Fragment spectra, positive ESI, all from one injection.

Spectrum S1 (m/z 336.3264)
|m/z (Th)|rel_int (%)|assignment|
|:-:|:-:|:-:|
|89.060|100||
|151.097|67||
|95.086|58|C7H11+|
|81.070|57|C6H9+|
|83.086|44|C6H11+|
|319.302|44||
|109.101|43|C8H13+|
|280.191|36||
|97.101|34|C7H13+|
|133.086|29||
Annotation: Tentative composition C22H42NO+. (p = 0.87). Retention 11.5 min.

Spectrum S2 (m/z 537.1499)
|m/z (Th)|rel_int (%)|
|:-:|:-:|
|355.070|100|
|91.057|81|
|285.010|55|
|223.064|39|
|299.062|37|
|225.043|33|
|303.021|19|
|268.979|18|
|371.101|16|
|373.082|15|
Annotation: Likely siloxane background ion. (p = 0.95). Retention 11.7 min.

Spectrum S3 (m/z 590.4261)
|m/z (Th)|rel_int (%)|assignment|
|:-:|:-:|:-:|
|89.060|100||
|133.086|71||
|291.232|40|C19H31O2+|
|247.206|28|C17H27O+|
|121.065|28|C8H9O+|
|85.101|21|C6H13+|
|165.091|19|C10H13O2+|
|177.112|18||
|87.044|14|C4H7O2+|
|573.400|13|C31H57O9+ (loss of NH3)|
Annotation: [M+NH4]+ of C31H56O9; a weak lead is CCCCCCCCCc1ccc(OCCOCCOCCOCCOCCOCCOCCOCCO)cc1 or something close to it. Likely class: Phenol ethers. (p = 0.52). Retention 11.2 min.
Ranked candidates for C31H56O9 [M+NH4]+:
- CCCCCCCCCc1ccc(OCCOCCOCCOCCOCCOCCOCCOCCO)cc1 (30%)
- CCCCCCC(C)(C)c1ccc(OCCOCCOCCOCCOCCOCCOCCOCCO)cc1 (20%)
- not listed (50%)

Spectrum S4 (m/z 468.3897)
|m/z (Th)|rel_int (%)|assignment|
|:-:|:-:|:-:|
|89.060|100||
|133.086|47||
|85.101|18|C6H13+|
|451.363|15|C24H51O7+ (loss of NH3)|
|177.112|15||
|283.175|11|C12H27O7+|
|257.248|7|C16H33O2+|
Annotation: Ion C24H54NO7+, likely [M+NH4]+ of C24H50O7; structure open. Likely class: Organooxygen compounds. (p = 0.82). Retention 11.4 min.
Ranked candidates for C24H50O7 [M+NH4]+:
- Hexaethylene glycol monododecyl ether, CCCCCCCCCCCCOCCOCCOCCOCCOCCOCCO (38%)
- CCCCCCCCCCC(C)OCCOCCOCCOCCOCCOCCO (in silico) (5%)
- not listed (57%)

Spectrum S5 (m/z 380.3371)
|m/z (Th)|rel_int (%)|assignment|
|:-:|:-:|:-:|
|89.060|100||
|195.123|85|C8H19O5+|
|133.086|56||
|363.311|45|C20H43O5+ (loss of NH3)|
|85.101|36|C6H13+|
|177.112|14||
|151.096|9|C6H15O4+|
|107.070|9|C4H11O3+|
|99.117|4|C7H15+|
Annotation: [M+NH4]+ of C20H42O5; probably 3,6,9,12-Tetraoxatetracosan-1-ol, CCCCCCCCCCCCOCCOCCOCCOCCO or a near isomer. Likely class: Organooxygen compounds. (p = 0.83). Retention 11.3 min.
Ranked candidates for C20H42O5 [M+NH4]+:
- 3,6,9,12-Tetraoxatetracosan-1-ol, CCCCCCCCCCCCOCCOCCOCCOCCO (83%)
- 2-[2-[2-[2-(3-methylundecoxy)ethoxy]ethoxy]ethoxy]ethanol, CCCCCCCCC(C)CCOCCOCCOCCOCCO (6%)
- not listed (11%)

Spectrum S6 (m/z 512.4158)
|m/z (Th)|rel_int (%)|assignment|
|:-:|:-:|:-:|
|89.060|100|C4H9O2+|
|133.086|52|C6H13O3+|
|85.101|19|C6H13+|
|177.112|15|C8H17O4+|
|495.390|11|C26H55O8+ (loss of NH3)|
|327.202|7|C14H31O8+|
|257.248|6|C16H33O2+|
|117.091|5|C6H13O2+|
Annotation: [M+NH4]+ of C26H54O8; probably Dodecylheptaglycol, CCCCCCCCCCCCOCCOCCOCCOCCOCCOCCOCCO or a near isomer. Likely class: Organooxygen compounds. (p = 0.70). Retention 11.4 min.
Ranked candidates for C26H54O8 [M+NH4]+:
- Dodecylheptaglycol, CCCCCCCCCCCCOCCOCCOCCOCCOCCOCCOCCO (70%)
- not listed (30%)

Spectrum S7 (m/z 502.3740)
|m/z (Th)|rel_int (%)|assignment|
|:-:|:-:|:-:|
|89.060|100||
|133.086|66||
|121.065|56|C8H9O+|
|359.207|43|C18H31O7+|
|165.091|41|C10H13O2+|
|291.232|36||
|247.206|23|C17H27O+|
|85.101|23|C6H13+|
|485.348|22|C27H49O7+ (loss of NH3)|
|177.112|18||
Annotation: [M+NH4]+ of C27H48O7; a weak lead is CCCCCCCCCc1ccc(OCCOCCOCCOCCOCCOCCO)cc1 or something close to it. Likely class: Benzene and substituted derivatives. (p = 0.51). Retention 11.2 min.
Ranked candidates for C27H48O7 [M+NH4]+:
- CCCCCCC(C)(C)c1ccc(OCCOCCOCCOCCOCCOCCO)cc1 (21%)
- CCCCCCCCCc1ccc(OCCOCCOCCOCCOCCOCCO)cc1 (14%)
- not listed (65%)

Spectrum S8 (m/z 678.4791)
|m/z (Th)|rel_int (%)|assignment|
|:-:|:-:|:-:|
|89.060|100|C4H9O2+|
|133.086|64|C6H13O3+|
|291.232|34|C19H31O2+|
|247.206|25|C17H27O+|
|87.044|23|C4H7O2+|
|85.101|20|C6H13+|
|177.113|19|C8H17O4+|
|121.065|18|C8H9O+|
|165.091|11|C10H13O2+|
|147.080|10|C10H11O+|
Annotation: [M+NH4]+ of C35H64O11; a weak lead is CCCCCCCCCc1ccc(OCCOCCOCCOCCOCCOCCOCCOCCOCCOCCO)cc1 or something close to it. Likely class: Phenol ethers. (p = 0.52). Retention 11.1 min.
Ranked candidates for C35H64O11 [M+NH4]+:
- CCCCCCCCCc1ccc(OCCOCCOCCOCCOCCOCCOCCOCCOCCOCCO)cc1 (18%)
- CCCCCCC(C)(C)c1ccc(OCCOCCOCCOCCOCCOCCOCCOCCOCCOCCO)cc1 (14%)
- CC(C)CC(C)CC(C)c1ccc(OCCOCCOCCOCCOCCOCCOCCOCCOCCOCCO)cc1 (6%)
- not listed (62%)

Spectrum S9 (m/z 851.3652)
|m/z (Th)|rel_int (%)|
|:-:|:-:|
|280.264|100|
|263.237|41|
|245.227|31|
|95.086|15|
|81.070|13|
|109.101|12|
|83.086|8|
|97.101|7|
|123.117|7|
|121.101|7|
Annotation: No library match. Formula: undetermined. By mass alone: 123.117 C9H15+, 121.101 C9H13+, 109.101 C8H13+, 97.101 C7H13+, 95.086 C7H11+, 83.086 C6H11+, 81.070 C6H9+. Retention 11.2 min.

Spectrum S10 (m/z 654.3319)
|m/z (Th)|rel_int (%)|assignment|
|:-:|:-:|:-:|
|581.243|100|C29H43O8P2+ (loss of C4H11N)|
|637.307|71|C33H51O8P2+ (loss of NH3)|
|525.182|53|C25H35O8P2+|
|337.024|35|C11H15O8P2+|
|393.087|19|C15H23O8P2+|
|469.117|14|C21H27O8P2+|
|147.117|11|C11H15+|
|85.076|9||
|83.050|8|C5H7O+|
|239.048|7|C11H12O4P+|
Annotation: Tentatively CC(C)(C)c1ccc(OP2(=O)OCC3(CO2)COP(=O)(Oc2ccc(C(C)(C)C)cc2C(C)(C)C)OC3)c(C(C)(C)C)c1 (C33H50O8P2, [M+NH4]+). Likely class: Organic phosphoric acids and derivatives. (p = 0.66). Retention 11.4 min.
Ranked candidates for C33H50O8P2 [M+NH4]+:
- CC(C)(C)c1ccc(OP2(=O)OCC3(CO2)COP(=O)(Oc2ccc(C(C)(C)C)cc2C(C)(C)C)OC3)c(C(C)(C)C)c1 (66%)
- not listed (34%)

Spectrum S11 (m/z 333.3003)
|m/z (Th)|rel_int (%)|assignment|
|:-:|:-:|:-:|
|89.060|100||
|151.097|55|C6H15O4+|
|85.101|35|C6H13+|
|133.086|17||
|91.054|17|C7H7+|
|95.085|14|C7H11+|
|241.272|14||
|109.101|13|C8H13+|
|315.269|12||
|135.117|10|C10H15+|
Annotation: [M+H]+ of C19H40O4; a weak lead is 2-[2-(2-tridecoxyethoxy)ethoxy]ethanol, CCCCCCCCCCCCCOCCOCCOCCO or something close to it. Likely class: Organooxygen compounds. (p = 0.51). Retention 11.5 min.
Ranked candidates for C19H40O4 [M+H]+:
- 2-[2-(2-tridecoxyethoxy)ethoxy]ethanol, CCCCCCCCCCCCCOCCOCCOCCO (17%)
- not listed (83%)

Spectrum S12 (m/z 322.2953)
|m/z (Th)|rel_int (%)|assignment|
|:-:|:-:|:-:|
|89.060|100||
|151.097|65|C6H15O4+|
|133.086|27||
|154.086|23||
|85.101|22|C6H13+|
|305.269|18|C17H37O4+ (loss of NH3)|
|181.122|13||
|236.165|12||
|107.070|10|C4H11O3+|
|266.175|6||
Annotation: [M+NH4]+ of C17H36O4; a weak lead is 2-[2-(2-undecoxyethoxy)ethoxy]ethanol, CCCCCCCCCCCOCCOCCOCCO or something close to it. Likely class: Organooxygen compounds. (p = 0.68). Retention 11.2 min.
Ranked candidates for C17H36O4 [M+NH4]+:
- 2-[2-(2-undecoxyethoxy)ethoxy]ethanol, CCCCCCCCCCCOCCOCCOCCO (68%)
- 2-[2-[2-(9-methyldecoxy)ethoxy]ethoxy]ethanol, CC(C)CCCCCCCCOCCOCCOCCO (7%)
- not listed (25%)

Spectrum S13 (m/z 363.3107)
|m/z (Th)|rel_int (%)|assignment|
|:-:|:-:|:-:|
|89.060|100||
|81.070|42|C6H9+|
|109.101|40|C8H13+|
|95.086|39|C7H11+|
|133.086|34||
|195.123|33|C8H19O5+|
|345.281|28||
|149.133|28|C11H17+|
|85.101|26|C6H13+|
|135.117|26|C10H15+|
Annotation: Ion C20H43O5+, likely [M+H]+ of C20H42O5; structure open. (p = 0.75). Retention 11.3 min.

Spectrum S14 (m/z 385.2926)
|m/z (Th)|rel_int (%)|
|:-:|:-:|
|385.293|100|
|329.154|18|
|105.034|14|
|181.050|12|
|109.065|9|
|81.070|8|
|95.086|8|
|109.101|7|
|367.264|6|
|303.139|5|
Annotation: The ion is C20H42NaO5+. Another ion of the same compound would help confirm this. Retention 11.5 min.

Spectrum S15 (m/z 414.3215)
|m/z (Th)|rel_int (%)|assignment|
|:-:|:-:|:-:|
|271.154|100|C14H23O5+|
|121.065|76|C8H9O+|
|89.060|53||
|165.091|49|C10H13O2+|
|133.086|29||
|85.101|23|C6H13+|
|209.117|13|C12H17O3+|
|93.070|8|C7H9+|
|397.295|8|C23H41O5+ (loss of NH3)|
|177.112|7||
Annotation: Ion C23H44NO5+, likely [M+NH4]+ of C23H40O5; structure open. (p = 1.00). Retention 11.2 min.
Ranked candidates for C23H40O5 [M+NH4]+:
- CCCCCCC(C)(C)c1ccc(OCCOCCOCCOCCO)cc1 (30%)
- not listed (70%)

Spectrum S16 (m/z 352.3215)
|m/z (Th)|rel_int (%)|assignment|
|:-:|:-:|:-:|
|334.238|100||
|154.086|84|C8H12NO2+|
|197.081|68||
|306.243|62||
|169.086|50||
|95.086|43|C7H11+|
|83.086|35|C6H11+|
|81.070|35|C6H9+|
|335.294|35|C22H39O2+ (loss of NH3)|
|236.165|27||
Annotation: The ion is C22H42NO2+. (p = 0.97). Retention 11.6 min.

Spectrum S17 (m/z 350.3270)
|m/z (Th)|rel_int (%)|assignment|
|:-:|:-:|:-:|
|151.097|100|C6H15O4+|
|89.060|77||
|85.101|26|C6H13+|
|133.086|19||
|333.301|15|C19H41O4+ (loss of NH3)|
|107.071|5|C4H11O3+|
Annotation: [M+NH4]+ of C19H40O4; a weak lead is 2-[2-(2-tridecoxyethoxy)ethoxy]ethanol, CCCCCCCCCCCCCOCCOCCOCCO or something close to it. Likely class: Organooxygen compounds. (p = 0.57). Retention 11.5 min.
Ranked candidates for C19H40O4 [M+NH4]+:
- 2-[2-(2-tridecoxyethoxy)ethoxy]ethanol, CCCCCCCCCCCCCOCCOCCOCCO (57%)
- not listed (43%)

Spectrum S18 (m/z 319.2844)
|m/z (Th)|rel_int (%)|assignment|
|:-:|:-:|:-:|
|89.060|100||
|151.097|55|C6H15O4+|
|85.101|54|C6H13+|
|133.086|20||
|113.060|14|C6H9O2+|
|114.063|9||
|107.070|8|C4H11O3+|
|95.086|8|C7H11+|
|301.253|8||
|301.216|7||
Annotation: [M+H]+ of C18H38O4; probably Triethylene Glycol Monododecyl Ether, CCCCCCCCCCCCOCCOCCOCCO or a near isomer. Likely class: Organooxygen compounds. (p = 0.76). Retention 11.2 min.
Ranked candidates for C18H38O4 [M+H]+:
- Triethylene Glycol Monododecyl Ether, CCCCCCCCCCCCOCCOCCOCCO (76%)
- not listed (24%)

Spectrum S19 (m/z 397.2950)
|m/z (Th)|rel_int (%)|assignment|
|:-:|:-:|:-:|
|121.065|100|C8H9O+|
|89.060|67||
|165.091|55|C10H13O2+|
|271.154|49|C14H23O5+|
|85.101|30|C6H13+|
|133.086|27||
|93.070|14|C7H9+|
|209.117|12|C12H17O3+|
|247.206|8|C17H27O+|
|147.080|8|C10H11O+|
Annotation: [M+H]+ of C23H40O5; a weak lead is nonoxynol 4, CCCCCCCCCc1ccc(OCCOCCOCCOCCO)cc1 or something close to it. (p = 0.51). Retention 11.2 min.
Ranked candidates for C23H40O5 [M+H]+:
- CCCCCCC(C)(C)c1ccc(OCCOCCOCCOCCO)cc1 (25%)
- nonoxynol 4, CCCCCCCCCc1ccc(OCCOCCOCCOCCO)cc1 (19%)
- not listed (56%)

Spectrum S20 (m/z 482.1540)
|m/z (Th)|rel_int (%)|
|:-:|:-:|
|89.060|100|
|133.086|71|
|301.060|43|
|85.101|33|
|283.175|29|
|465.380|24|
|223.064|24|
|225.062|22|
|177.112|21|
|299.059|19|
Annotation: Likely siloxane background ion. A better scan would help confirm this. (p = 0.91). Retention 11.3 min.

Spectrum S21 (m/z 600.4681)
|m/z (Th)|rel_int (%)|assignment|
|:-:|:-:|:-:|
|89.060|100|C4H9O2+|
|133.086|54|C6H13O3+|
|85.101|18|C6H13+|
|177.112|16|C8H17O4+|
|117.091|9|C6H13O2+|
|257.248|6|C16H33O2+|
|87.044|6|C4H7O2+|
|583.442|5|C30H63O10+ (loss of NH3)|
|97.101|5|C7H13+|
Annotation: [M+NH4]+ of C30H62O10; a weak lead is CCCCCCCCCCOCC(C)OCC(C)OCCOCCOCCOCCOCCOCCOCCO or something close to it. Likely class: Organooxygen compounds. (p = 0.50). Retention 11.4 min.
Ranked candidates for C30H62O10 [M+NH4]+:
- CCCCCCCCCCOCC(C)OCC(C)OCCOCCOCCOCCOCCOCCOCCO (50%)
- Polidocanol, CCCCCCCCCCCCOCCOCCOCCOCCOCCOCCOCCOCCOCCO (3%)
- not listed (47%)

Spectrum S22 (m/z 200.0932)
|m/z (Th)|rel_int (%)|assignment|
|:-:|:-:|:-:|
|136.051|100||
|159.067|89|C8H7N4+ (loss of C2H3N)|
|160.075|73|C8H8N4+•|
|200.093|68|C10H10N5+ (precursor)|
|118.040|63|C6H4N3+ (loss of C4H6N2)|
|109.040|30||
|133.064|18|C7H7N3+•|
|132.056|16|C7H6N3+ (loss of C3H4N2)|
|173.082|15|C9H9N4+ (loss of HCN)|
|177.077|8||
Annotation: The ion is C10H10N5+. (p = 0.93). Retention 11.7 min.

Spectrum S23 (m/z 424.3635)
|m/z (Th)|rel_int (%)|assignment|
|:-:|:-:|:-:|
|89.060|100||
|133.086|61||
|239.149|37|C10H23O6+|
|407.337|25|C22H47O6+ (loss of NH3)|
|85.101|24|C6H13+|
|221.118|18||
|81.070|15|C6H9+|
|105.034|14|C7H5O+|
|238.180|13||
|95.086|12|C7H11+|
Annotation: [M+NH4]+ of C22H46O6; probably Laureth-5, CCCCCCCCCCCCOCCOCCOCCOCCOCCO or a near isomer. Likely class: Organooxygen compounds. (p = 0.77). Retention 11.3 min.
Ranked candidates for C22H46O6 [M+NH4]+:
- Laureth-5, CCCCCCCCCCCCOCCOCCOCCOCCOCCO (77%)
- not listed (23%)

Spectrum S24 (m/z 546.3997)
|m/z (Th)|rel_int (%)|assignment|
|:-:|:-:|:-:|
|89.060|100||
|133.086|70||
|121.065|39|C8H9O+|
|291.232|37|C19H31O2+|
|247.206|27|C17H27O+|
|165.091|26|C10H13O2+|
|85.101|24|C6H13+|
|177.112|20||
|403.233|17|C20H35O8+|
|529.374|16|C29H53O8+ (loss of NH3)|
Annotation: [M+NH4]+ of C29H52O8; a weak lead is CCCCCCCCCc1ccc(OCCOCCOCCOCCOCCOCCOCCO)cc1 or something close to it. Likely class: Benzene and substituted derivatives. (p = 0.52). Retention 11.2 min.
Ranked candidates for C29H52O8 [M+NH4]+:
- CCCCCCCCCc1ccc(OCCOCCOCCOCCOCCOCCOCCO)cc1 (22%)
- CCCCCCC(C)(C)c1ccc(OCCOCCOCCOCCOCCOCCOCCO)cc1 (18%)
- not listed (60%)

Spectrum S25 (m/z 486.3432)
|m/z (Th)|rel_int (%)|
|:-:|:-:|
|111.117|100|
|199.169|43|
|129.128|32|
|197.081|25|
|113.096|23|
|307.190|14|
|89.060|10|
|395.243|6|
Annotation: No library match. Candidate ion formulas, none certain: C26H48NO7+ (85% of fragment height). If C26H48NO7+: fragments: 199.169 C12H23O2+, 197.081 C10H13O4+, 129.128 C8H17O+, 113.096 C7H13O+, 111.117 C8H15+. Retention 11.7 min.

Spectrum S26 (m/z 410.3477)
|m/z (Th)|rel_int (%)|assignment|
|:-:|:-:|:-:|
|89.060|100||
|133.086|53||
|85.101|28|C6H13+|
|393.322|21|C21H45O6+ (loss of NH3)|
|239.149|20|C10H23O6+|
|177.112|12||
|195.123|8|C8H19O5+|
|243.232|5||
|151.097|5|C6H15O4+|
Annotation: [M+NH4]+ of C21H44O6; a weak lead is 2-[2-[2-[2-(2-undecoxyethoxy)ethoxy]ethoxy]ethoxy]ethanol, CCCCCCCCCCCOCCOCCOCCOCCOCCO or something close to it. Likely class: Organooxygen compounds. (p = 0.66). Retention 11.2 min.
Ranked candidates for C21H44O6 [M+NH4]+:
- 2-[2-[2-[2-(2-undecoxyethoxy)ethoxy]ethoxy]ethoxy]ethanol, CCCCCCCCCCCOCCOCCOCCOCCOCCO (66%)
- CC(C)CCCCCCCCOCCOCCOCCOCCOCCO (5%)
- not listed (29%)

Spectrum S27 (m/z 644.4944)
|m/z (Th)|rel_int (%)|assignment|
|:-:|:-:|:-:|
|89.060|100|C4H9O2+|
|133.086|46|C6H13O3+|
|177.112|15|C8H17O4+|
|85.101|15|C6H13+|
|87.044|8|C4H7O2+|
|117.091|7|C6H13O2+|
|257.248|6|C16H33O2+|
|97.101|5|C7H13+|
Annotation: [M+NH4]+ of C32H66O11; a weak lead is CCCCCCCCCCCCOCCOCCOCCOCCOCCOCCOCCOCCOCCOCCO or something close to it. Likely class: Organooxygen compounds. (p = 0.67). Retention 11.3 min.
Ranked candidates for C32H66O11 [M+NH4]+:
- CCCCCCCCCCCCOCCOCCOCCOCCOCCOCCOCCOCCOCCOCCO (67%)
- CC(C)CC(C)CC(CC(C)C)OCCOCCOCCOCCOCCOCCOCCOCCOCCOCCO (3%)
- not listed (30%)

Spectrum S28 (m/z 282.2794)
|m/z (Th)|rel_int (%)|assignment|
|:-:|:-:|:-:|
|282.279|100|C18H36NO+ (precursor)|
|83.086|55|C6H11+|
|97.101|54|C7H13+|
|247.242|41|C18H31+ (loss of H2O + NH3)|
|95.086|36|C7H11+|
|265.253|35|C18H33O+ (loss of NH3)|
|135.117|33|C10H15+|
|81.070|30|C6H9+|
|121.101|25|C9H13+|
|111.117|25|C8H15+|
Annotation: A weak lead: FA 18:1 amide, C18H35NO, [M+H]+. (p = 0.52). Retention 11.8 min.

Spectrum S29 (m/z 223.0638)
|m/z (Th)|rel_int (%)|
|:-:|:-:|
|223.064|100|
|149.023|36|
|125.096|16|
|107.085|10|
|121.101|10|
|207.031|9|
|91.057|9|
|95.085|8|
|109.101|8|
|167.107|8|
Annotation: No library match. Formula: undetermined. By mass alone: 125.096 C8H13O+, 107.085 C8H11+, 95.085 C7H11+. Retention 11.3 min.

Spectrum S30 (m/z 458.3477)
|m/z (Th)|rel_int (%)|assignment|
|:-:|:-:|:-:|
|89.060|100||
|315.180|94|C16H27O6+|
|121.065|91|C8H9O+|
|133.086|71||
|165.091|57|C10H13O2+|
|85.101|28|C6H13+|
|209.117|25|C12H17O3+|
|291.232|24||
|441.321|24|C25H45O6+ (loss of NH3)|
|247.206|17|C17H27O+|
Annotation: [M+NH4]+ of C25H44O6; a weak lead is CCCCCCCCCc1ccc(OCCOCCOCCOCCOCCO)cc1 or something close to it. Likely class: Benzene and substituted derivatives. (p = 0.51). Retention 11.2 min.
Ranked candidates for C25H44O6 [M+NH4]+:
- CCCCCCC(C)(C)c1ccc(OCCOCCOCCOCCOCCO)cc1 (28%)
- CCCCCCCCCc1ccc(OCCOCCOCCOCCOCCO)cc1 (14%)
- not listed (58%)

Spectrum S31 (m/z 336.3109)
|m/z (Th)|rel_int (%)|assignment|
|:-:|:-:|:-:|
|89.060|100||
|151.097|61|C6H15O4+|
|133.086|27||
|85.101|19|C6H13+|
|319.284|18|C18H39O4+ (loss of NH3)|
|107.070|7|C4H11O3+|
Annotation: [M+NH4]+ of C18H38O4; probably Triethylene Glycol Monododecyl Ether, CCCCCCCCCCCCOCCOCCOCCO or a near isomer. Likely class: Organooxygen compounds. (p = 0.72). Retention 11.4 min.
Ranked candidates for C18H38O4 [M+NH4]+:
- Triethylene Glycol Monododecyl Ether, CCCCCCCCCCCCOCCOCCOCCO (72%)
- 2-[2-[2-(10-methylundecoxy)ethoxy]ethoxy]ethanol, CC(C)CCCCCCCCCOCCOCCOCCO (6%)
- 2-[2-[2-(3-methylundecoxy)ethoxy]ethoxy]ethanol, CCCCCCCCC(C)CCOCCOCCOCCO (5%)
- 2-[2-[2-(9-methylundecoxy)ethoxy]ethoxy]ethanol, CCC(C)CCCCCCCCOCCOCCOCCO (4%)
- 2-[2-[2-(5-methylundecoxy)ethoxy]ethoxy]ethanol, CCCCCCC(C)CCCCOCCOCCOCCO (3%)
- not listed (10%)

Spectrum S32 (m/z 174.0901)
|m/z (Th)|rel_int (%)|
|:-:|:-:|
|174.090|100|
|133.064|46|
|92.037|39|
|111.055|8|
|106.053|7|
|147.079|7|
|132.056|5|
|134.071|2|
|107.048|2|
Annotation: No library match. Formula: undetermined. Mass differences fit HCN to 147.079. By mass alone: 132.056 C7H6N3+. Retention 11.4 min.

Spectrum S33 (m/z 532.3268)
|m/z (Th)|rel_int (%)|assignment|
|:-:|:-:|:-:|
|163.075|100|C10H11O2+|
|335.222|45|C20H31O4+|
|105.034|30|C7H5O+|
|85.029|22|C4H5O2+|
|221.117|21|C13H17O3+|
|175.112|7|C12H15O+|
Annotation: Ion C30H46NO7+, likely [M+NH4]+ of C30H42O7; structure open. (p = 0.78). Retention 11.4 min.

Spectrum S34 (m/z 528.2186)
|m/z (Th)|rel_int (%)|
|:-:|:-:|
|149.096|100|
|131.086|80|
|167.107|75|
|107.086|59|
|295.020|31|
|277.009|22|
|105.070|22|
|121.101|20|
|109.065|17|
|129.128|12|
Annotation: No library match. Candidate ion formulas, none certain: C23H34N3O11+ (97% of fragment height). By mass alone: 167.107 C10H15O2+, 149.096 C10H13O+, 131.086 C10H11+, 129.128 C8H17O+, 121.101 C9H13+, 109.065 C7H9O+, 107.086 C8H11+, 105.070 C8H9+. Retention 11.7 min.

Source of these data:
Source given for the study: environmental samples
Instrument: Q Exactive
Sample metadata: extract: solid phase extraction (PPL), methanol; method: C18 reverse phase, Q Exactive, positive ESI; material: dissolved organic matter from seawater (PPL extract)
Data set: Lab ETNP 2017 and 2018
Tags: DOM, marine metabolomes
Accession: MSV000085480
